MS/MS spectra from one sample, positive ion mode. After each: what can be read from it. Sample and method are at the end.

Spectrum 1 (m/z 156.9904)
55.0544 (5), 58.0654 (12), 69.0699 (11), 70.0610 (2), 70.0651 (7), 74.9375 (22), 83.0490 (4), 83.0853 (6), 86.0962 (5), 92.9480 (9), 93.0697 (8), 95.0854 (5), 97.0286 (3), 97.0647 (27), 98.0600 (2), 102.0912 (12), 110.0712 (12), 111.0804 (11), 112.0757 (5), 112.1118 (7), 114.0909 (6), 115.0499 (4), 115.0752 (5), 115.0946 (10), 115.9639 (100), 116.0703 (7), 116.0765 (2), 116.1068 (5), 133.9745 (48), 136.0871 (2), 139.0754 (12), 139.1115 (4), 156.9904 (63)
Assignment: Reads as inorganic or metal-containing ion. This scan alone may not settle the call. Confidence 0.78. tR 537 s.

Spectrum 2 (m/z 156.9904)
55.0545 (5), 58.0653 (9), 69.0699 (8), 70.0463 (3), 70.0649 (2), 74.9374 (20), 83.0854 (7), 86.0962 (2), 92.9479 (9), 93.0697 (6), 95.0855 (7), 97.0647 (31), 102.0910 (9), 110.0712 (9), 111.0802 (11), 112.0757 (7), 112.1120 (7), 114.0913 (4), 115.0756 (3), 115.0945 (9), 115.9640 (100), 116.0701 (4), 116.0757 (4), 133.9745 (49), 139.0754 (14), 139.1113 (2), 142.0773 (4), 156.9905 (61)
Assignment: Reads as inorganic or metal-containing ion. This scan alone may not settle the call. Confidence 0.78. tR 526 s.

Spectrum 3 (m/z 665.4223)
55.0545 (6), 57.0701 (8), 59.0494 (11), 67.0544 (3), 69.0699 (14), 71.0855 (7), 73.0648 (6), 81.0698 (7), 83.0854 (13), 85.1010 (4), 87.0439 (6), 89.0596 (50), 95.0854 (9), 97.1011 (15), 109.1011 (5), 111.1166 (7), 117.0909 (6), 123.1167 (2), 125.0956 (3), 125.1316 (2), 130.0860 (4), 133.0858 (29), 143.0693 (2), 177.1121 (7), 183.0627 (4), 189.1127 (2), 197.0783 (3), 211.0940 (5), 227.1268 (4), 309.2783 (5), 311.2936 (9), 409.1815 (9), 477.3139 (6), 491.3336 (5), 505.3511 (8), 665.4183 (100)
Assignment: Candidate ion formulas, none certain: C35H62NaO10+ (96% of fragment height). Small ions: 133.0858 C6H13O3+, 130.0860 C6H12NO2+, 125.0956 C8H13O+, 117.0909 C6H13O2+, 111.1166 C8H15+, 109.1011 C8H13+, 97.1011 C7H13+, 95.0854 C7H11+, 89.0596 C4H9O2+, 87.0439 C4H7O2+, 85.1010 C6H13+, 83.0854 C6H11+, 81.0698 C6H9+, 73.0648 C4H9O+, 71.0855 C5H11+, 69.0699 C5H9+, 67.0544 C5H7+, 59.0494 C3H7O+, 57.0701 C4H9+, 55.0545 C4H7+. Commonly read as 133.0858 (polyethylene glycol unit), 89.0596 (polyethylene glycol unit), though other structures fit. tR 527 s.

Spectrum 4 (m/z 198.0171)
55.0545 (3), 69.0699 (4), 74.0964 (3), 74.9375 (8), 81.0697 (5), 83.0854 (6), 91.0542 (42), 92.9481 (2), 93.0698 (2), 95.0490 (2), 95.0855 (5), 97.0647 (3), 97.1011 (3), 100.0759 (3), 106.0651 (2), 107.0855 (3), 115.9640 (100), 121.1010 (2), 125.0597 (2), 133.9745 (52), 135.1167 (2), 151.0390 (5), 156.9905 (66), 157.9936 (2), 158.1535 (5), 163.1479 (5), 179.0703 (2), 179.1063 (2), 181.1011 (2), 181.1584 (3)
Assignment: Unknown. tR 524 s.

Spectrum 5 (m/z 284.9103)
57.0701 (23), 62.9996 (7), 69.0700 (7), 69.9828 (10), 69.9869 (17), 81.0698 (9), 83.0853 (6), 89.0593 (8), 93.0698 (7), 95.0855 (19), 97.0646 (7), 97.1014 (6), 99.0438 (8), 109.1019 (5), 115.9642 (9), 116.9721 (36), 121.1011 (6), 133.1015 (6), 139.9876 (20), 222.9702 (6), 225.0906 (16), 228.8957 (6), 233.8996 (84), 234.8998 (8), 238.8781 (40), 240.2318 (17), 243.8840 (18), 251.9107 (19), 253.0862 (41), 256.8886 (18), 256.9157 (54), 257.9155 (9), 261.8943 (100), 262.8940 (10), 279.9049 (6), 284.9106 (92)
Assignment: Reads as inorganic or metal-containing ion. This scan alone may not settle the call. Confidence 0.78. tR 539 s.

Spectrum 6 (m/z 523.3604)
57.0336 (1, C3H5O+), 57.0701 (5, C4H9+), 59.0493 (2, C3H7O+), 67.0543 (1, C5H7+), 71.0854 (4, C5H11+), 81.0698 (2, C6H9+), 83.0853 (2, C6H11+), 85.1011 (3, C6H13+), 89.0596 (10), 95.0490 (1, C6H7O+), 95.0857 (3, C7H11+), 97.0647 (1, C6H9O+), 97.1011 (1, C7H13+), 99.0438 (1, C5H7O2+), 107.0854 (1, C8H11+), 109.1011 (2, C8H13+), 111.0802 (1, C7H11O+), 113.0597 (1, C6H9O2+), 121.1011 (1, C9H13+), 123.0415 (2, C5H8NaO2+), 133.0859 (6), 177.1118 (1), 211.0938 (4, C9H16NaO4+), 267.1202 (2, C12H20NaO5+), 283.1747 (4, C12H27O7+), 311.2930 (1, C20H39O2+), 313.2733 (2, C19H37O3+), 397.3270 (1, C22H46NaO4+ loss of C6H6O3), 398.3298 (1), 441.3534 (2, C24H50NaO5+ loss of C4H2O2), 442.3575 (7), 443.3588 (2), 463.3028 (1, C25H44NaO6+ loss of C3H8O), 504.3362 (1), 505.3472 (4), 523.3588 (100, C28H52NaO7+ precursor)
Assignment: Best ion formula, uncertain: C28H52NaO7+. This scan alone may not settle the call. Confidence 0.60. tR 523 s.

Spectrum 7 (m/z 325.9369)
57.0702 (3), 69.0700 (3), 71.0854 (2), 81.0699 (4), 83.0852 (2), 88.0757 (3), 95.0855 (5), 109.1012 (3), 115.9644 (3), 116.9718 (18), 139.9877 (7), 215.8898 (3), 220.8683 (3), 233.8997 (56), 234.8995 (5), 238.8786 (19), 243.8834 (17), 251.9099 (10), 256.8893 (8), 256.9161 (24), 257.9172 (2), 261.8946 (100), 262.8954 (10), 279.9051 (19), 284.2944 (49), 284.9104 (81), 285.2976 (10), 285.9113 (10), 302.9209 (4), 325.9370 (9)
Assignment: Reads as inorganic or metal-containing ion. Confidence 0.80. tR 530 s.

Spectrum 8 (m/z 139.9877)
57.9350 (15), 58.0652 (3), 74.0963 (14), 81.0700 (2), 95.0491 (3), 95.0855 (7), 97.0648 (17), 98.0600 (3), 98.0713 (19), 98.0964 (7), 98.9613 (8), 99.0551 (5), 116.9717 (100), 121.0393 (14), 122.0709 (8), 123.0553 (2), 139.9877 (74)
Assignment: Reads as inorganic or metal-containing ion. This scan alone may not settle the call. Confidence 0.78. tR 532 s.

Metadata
Source given for the study: built environment
Acquired on: Q Exactive
Method: C18 positive ESI Q Exactive Plus
Setting: office building
Surface location: water_fountain
Material: metal surface swab
Extract: 50% ethanol
Data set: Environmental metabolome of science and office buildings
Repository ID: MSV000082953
